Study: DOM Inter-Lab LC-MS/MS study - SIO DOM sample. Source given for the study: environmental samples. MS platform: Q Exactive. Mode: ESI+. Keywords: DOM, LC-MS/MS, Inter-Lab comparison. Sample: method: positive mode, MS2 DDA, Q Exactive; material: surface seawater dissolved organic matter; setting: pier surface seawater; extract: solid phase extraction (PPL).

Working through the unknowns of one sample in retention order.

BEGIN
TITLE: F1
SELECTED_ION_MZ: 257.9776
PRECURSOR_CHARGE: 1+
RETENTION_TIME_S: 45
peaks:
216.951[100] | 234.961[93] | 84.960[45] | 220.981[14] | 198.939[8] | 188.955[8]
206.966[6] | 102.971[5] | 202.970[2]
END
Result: Likely inorganic or metal-containing ion.

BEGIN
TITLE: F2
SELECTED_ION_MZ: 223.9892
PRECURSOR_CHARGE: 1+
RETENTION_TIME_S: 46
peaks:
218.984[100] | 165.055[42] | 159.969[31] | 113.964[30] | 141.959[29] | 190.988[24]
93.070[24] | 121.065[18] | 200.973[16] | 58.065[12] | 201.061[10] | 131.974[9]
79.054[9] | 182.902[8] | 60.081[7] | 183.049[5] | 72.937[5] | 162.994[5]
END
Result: Likely inorganic or metal-containing ion.

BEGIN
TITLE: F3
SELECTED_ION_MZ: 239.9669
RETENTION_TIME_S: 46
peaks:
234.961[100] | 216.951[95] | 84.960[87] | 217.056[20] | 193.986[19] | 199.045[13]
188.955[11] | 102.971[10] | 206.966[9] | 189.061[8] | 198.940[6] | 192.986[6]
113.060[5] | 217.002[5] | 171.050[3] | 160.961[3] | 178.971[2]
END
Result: Likely inorganic or metal-containing ion.

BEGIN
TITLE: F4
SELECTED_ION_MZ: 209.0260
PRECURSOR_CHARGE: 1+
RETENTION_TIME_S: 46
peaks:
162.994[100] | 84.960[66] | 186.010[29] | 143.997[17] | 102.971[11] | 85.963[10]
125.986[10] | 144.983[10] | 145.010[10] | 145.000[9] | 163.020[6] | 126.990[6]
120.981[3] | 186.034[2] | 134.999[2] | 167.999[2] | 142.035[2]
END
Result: Probably not a sample metabolite as such: calcium adduct ion, CaC10H10ONa+.

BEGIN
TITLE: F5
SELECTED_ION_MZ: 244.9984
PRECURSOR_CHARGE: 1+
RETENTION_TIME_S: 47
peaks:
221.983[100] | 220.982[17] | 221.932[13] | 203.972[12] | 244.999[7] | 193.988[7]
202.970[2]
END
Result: Likely inorganic or metal-containing ion.

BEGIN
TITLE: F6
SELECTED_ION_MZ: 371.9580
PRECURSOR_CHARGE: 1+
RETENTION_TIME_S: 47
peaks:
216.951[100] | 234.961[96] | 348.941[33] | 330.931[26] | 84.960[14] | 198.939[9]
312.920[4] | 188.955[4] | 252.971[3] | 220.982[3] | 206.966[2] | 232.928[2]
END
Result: Likely inorganic or metal-containing ion.

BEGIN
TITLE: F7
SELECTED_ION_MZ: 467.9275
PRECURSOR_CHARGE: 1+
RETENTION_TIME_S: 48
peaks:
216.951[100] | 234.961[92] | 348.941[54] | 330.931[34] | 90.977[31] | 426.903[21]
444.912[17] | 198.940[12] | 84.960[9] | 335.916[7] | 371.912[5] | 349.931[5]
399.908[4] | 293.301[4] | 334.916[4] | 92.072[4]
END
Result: Likely inorganic or metal-containing ion.

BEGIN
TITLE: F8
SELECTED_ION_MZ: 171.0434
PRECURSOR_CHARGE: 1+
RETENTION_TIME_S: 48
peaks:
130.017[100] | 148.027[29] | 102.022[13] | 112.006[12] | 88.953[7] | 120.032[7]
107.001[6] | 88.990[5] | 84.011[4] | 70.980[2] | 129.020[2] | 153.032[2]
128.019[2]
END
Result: Ranked ion formulas (unconfirmed): C6H8ClN4+ (score 0.10, explains 32%). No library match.

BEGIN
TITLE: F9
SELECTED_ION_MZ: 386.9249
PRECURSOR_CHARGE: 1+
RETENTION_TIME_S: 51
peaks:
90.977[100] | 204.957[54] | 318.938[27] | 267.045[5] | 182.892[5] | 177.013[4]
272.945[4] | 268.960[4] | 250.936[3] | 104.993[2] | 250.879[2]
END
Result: Likely inorganic or metal-containing ion.

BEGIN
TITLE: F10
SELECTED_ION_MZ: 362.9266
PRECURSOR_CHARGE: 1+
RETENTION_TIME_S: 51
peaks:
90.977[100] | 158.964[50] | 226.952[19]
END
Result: Likely inorganic or metal-containing ion.

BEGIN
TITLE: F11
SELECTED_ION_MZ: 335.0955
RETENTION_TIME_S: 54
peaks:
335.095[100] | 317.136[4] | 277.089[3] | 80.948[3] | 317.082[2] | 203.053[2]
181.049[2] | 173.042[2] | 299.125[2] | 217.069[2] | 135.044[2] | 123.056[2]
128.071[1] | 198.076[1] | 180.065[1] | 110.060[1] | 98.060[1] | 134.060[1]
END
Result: Losses from the precursor: C5H8O4 to 203.053, C6H10O5 to 173.042. Fragments with one fitting formula: 123.056 C6H7N2O+, 110.060 C6H8NO+, 98.060 C5H8NO+. Formula: undetermined. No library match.

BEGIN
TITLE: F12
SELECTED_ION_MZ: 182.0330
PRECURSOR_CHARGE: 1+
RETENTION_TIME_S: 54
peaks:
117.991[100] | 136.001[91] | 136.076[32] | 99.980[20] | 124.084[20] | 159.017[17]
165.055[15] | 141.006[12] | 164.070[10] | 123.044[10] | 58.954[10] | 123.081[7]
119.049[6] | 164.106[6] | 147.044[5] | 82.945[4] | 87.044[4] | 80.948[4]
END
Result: Formula: undetermined. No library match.

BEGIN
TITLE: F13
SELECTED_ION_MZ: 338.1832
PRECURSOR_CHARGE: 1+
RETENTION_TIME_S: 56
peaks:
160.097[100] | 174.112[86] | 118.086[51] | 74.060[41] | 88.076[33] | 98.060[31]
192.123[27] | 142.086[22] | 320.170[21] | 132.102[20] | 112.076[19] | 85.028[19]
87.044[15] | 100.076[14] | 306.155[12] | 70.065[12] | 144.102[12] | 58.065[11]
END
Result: Fragments with one fitting formula: 144.102 C7H14NO2+, 142.086 C7H12NO2+, 118.086 C5H12NO2+, 112.076 C6H10NO+, 100.076 C5H10NO+, 98.060 C5H8NO+, 88.076 C4H10NO+, 87.044 C4H7O2+, 85.028 C4H5O2+, 74.060 C3H8NO+, 70.065 C4H8N+, 58.065 C3H8N+. Formula: undetermined. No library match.

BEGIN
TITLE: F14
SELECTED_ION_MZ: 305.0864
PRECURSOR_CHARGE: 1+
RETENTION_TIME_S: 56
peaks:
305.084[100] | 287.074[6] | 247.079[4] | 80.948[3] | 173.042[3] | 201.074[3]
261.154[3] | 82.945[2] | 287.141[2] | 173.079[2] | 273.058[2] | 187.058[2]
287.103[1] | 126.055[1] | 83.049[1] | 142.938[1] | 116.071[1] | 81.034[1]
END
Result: Fragments with one fitting formula: 126.055 C6H8NO2+, 116.071 C5H10NO2+, 83.049 C5H7O+, 81.034 C5H5O+. Formula: undetermined. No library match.

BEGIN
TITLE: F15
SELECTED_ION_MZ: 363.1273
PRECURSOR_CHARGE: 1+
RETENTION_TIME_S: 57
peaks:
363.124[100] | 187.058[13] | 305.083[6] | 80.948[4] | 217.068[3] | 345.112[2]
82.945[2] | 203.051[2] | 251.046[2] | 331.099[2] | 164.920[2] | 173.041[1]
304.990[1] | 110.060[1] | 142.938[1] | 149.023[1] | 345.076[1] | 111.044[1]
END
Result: Best ion formula, uncertain: C13H24NaO10+.
Peak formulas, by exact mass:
- 111.044 C6H7O2+
- 149.023 C8H5O3+
- 187.058 C6H12NaO5+
- 217.068 C7H14NaO6+
- 305.083 C10H18NaO9+
- 331.099 C12H20NaO9+
- 363.124 C13H24NaO10+ (precursor)

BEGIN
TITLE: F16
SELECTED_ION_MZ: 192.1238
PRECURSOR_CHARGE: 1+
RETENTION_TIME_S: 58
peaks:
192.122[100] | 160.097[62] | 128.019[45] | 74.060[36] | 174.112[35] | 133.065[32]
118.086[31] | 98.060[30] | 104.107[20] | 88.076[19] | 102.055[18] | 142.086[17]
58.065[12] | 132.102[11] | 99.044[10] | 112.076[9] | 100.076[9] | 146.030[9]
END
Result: Ion C8H18NO4+, likely [M+H]+ of C8H17NO4; structure open.
Peak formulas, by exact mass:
- 58.065 C3H8N+
- 74.060 C3H8NO+
- 88.076 C4H10NO+
- 98.060 C5H8NO+
- 99.044 C5H7O2+
- 100.076 C5H10NO+
- 102.055 C4H8NO2+
- 104.107 C5H14NO+
- 112.076 C6H10NO+
- 118.086 C5H12NO2+
- 132.102 C6H14NO2+
- 142.086 C7H12NO2+
- 160.097 C7H14NO3+
- 174.112 C8H16NO3+
- 192.122 C8H18NO4+ (precursor)

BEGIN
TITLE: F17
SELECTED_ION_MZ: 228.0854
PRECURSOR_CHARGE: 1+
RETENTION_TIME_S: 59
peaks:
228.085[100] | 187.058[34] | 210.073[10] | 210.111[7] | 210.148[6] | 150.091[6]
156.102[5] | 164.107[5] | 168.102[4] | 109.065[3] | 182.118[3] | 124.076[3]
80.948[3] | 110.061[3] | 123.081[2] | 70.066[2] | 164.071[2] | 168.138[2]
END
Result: Best ion formula, uncertain: C8H15NNaO5+. The call may need more than this one scan.
Peak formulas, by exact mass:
- 70.066 C4H8N+
- 109.065 C7H9O+
- 110.061 C6H8NO+
- 124.076 C7H10NO+
- 187.058 C6H12NaO5+
- 210.073 C8H13NNaO4+
- 228.085 C8H15NNaO5+ (precursor)

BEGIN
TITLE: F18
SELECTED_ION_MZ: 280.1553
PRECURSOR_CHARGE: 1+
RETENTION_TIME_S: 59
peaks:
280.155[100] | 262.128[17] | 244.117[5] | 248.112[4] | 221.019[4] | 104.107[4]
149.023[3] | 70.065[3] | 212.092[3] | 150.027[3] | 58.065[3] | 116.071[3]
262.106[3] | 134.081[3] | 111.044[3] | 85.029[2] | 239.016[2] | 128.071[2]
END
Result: Losses from the precursor: C5H8 to 212.092. Fragments with one fitting formula: 134.081 C5H12NO3+, 116.071 C5H10NO2+, 111.044 C6H7O2+, 104.107 C5H14NO+, 85.029 C4H5O2+, 70.065 C4H8N+, 58.065 C3H8N+. Often a marker: 104.107 (choline), 70.065 (proline immonium); isomers are possible. Formula: undetermined. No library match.

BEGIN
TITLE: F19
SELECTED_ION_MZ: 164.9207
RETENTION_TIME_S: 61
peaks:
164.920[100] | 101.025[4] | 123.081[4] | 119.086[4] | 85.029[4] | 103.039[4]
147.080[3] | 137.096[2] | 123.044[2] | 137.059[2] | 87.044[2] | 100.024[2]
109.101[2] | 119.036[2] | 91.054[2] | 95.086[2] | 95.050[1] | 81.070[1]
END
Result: Formula: undetermined. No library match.

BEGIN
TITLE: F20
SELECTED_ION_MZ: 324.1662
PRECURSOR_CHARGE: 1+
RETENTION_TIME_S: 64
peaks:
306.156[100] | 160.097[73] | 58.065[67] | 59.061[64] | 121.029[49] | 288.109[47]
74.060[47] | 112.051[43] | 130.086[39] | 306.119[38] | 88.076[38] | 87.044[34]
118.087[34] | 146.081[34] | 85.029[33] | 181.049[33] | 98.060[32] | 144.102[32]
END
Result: Ion C13H26NO8+, likely [M+H]+ of C13H25NO8; structure open.
Peak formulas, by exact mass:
- 58.065 C3H8N+
- 74.060 C3H8NO+
- 85.029 C4H5O2+
- 87.044 C4H7O2+
- 88.076 C4H10NO+
- 98.060 C5H8NO+
- 118.087 C5H12NO2+
- 121.029 C7H5O2+
- 130.086 C6H12NO2+
- 144.102 C7H14NO2+
- 146.081 C6H12NO3+
- 160.097 C7H14NO3+
- 306.156 C13H24NO7+

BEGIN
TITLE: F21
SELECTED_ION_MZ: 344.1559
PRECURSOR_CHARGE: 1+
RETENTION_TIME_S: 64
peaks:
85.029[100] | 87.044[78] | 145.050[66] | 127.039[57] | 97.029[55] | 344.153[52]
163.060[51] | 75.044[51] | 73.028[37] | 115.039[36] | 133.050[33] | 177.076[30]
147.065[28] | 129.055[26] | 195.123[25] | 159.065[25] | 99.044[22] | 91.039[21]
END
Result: Fragments with one fitting formula: 127.039 C6H7O3+, 115.039 C5H7O3+, 99.044 C5H7O2+, 97.029 C5H5O2+, 91.039 C3H7O3+, 87.044 C4H7O2+, 85.029 C4H5O2+, 75.044 C3H7O2+, 73.028 C3H5O2+. Formula: undetermined. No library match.

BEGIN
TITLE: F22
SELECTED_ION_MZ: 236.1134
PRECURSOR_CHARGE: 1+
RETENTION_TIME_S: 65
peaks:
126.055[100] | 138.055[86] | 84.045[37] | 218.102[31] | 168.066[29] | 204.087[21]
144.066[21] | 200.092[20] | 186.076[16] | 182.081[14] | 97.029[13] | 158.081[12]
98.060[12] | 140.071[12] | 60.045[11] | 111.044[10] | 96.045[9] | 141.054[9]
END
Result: [M+H]+ of C9H17NO6; probably Methyl 2-acetamido-2-deoxy-glucopyranoside, COC1OC(CO)C(O)C(O)C1NC(C)=O or a near isomer. Likely class: Organooxygen compounds.
Peak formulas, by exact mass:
- 60.045 C2H6NO+
- 84.045 C4H6NO+
- 96.045 C5H6NO+
- 97.029 C5H5O2+
- 98.060 C5H8NO+
- 111.044 C6H7O2+
- 126.055 C6H8NO2+
- 138.055 C7H8NO2+
- 140.071 C7H10NO2+
- 141.054 C7H9O3+
- 144.066 C6H10NO3+
- 158.081 C7H12NO3+
- 168.066 C8H10NO3+
- 182.081 C9H12NO3+
- 186.076 C8H12NO4+
- 200.092 C9H14NO4+
- 204.087 C8H14NO5+
- 218.102 C9H16NO5+

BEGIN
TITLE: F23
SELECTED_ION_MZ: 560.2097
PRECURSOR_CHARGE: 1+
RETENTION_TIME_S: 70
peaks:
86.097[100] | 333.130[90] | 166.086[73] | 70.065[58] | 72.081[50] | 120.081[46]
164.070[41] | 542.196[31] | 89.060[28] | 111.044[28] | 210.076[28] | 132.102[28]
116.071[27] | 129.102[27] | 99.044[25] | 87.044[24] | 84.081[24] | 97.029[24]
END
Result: Fragments with one fitting formula: 120.081 C8H10N+, 116.071 C5H10NO2+, 111.044 C6H7O2+, 99.044 C5H7O2+, 97.029 C5H5O2+, 89.060 C4H9O2+, 87.044 C4H7O2+, 86.097 C5H12N+, 84.081 C5H10N+, 72.081 C4H10N+, 70.065 C4H8N+. Often a marker: 120.081 (phenylalanine immonium), 89.060 (polyethylene glycol unit), 86.097 (leucine or isoleucine immonium); isomers are possible. Ranked ion formulas (unconfirmed): C23H34N3O13+ (score 0.31, explains 95%). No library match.

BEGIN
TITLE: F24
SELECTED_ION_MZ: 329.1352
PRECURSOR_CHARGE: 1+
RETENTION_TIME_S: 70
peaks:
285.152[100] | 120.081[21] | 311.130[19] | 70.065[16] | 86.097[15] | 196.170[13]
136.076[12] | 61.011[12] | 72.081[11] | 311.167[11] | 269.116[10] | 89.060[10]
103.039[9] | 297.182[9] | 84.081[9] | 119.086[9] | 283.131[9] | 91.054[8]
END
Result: Fragments with one fitting formula: 120.081 C8H10N+, 119.086 C9H11+, 103.039 C4H7O3+, 91.054 C7H7+, 89.060 C4H9O2+, 86.097 C5H12N+, 84.081 C5H10N+, 72.081 C4H10N+, 70.065 C4H8N+. Often a marker: 120.081 (phenylalanine immonium), 70.065 (proline immonium); isomers are possible. Formula: undetermined. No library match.

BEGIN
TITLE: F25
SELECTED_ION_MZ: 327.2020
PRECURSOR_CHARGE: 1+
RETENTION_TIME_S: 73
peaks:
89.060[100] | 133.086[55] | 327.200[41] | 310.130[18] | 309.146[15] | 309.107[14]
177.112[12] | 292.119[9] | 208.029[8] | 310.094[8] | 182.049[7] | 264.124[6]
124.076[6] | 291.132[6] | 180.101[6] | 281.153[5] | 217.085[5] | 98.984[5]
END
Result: Tentatively heptaethylene glycol, OCCOCCOCCOCCOCCOCCOCCO or a related isomer (C14H30O8, [M+H]+).
Peak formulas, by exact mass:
- 89.060 C4H9O2+
- 133.086 C6H13O3+
- 177.112 C8H17O4+
- 327.200 C14H31O8+ (precursor)
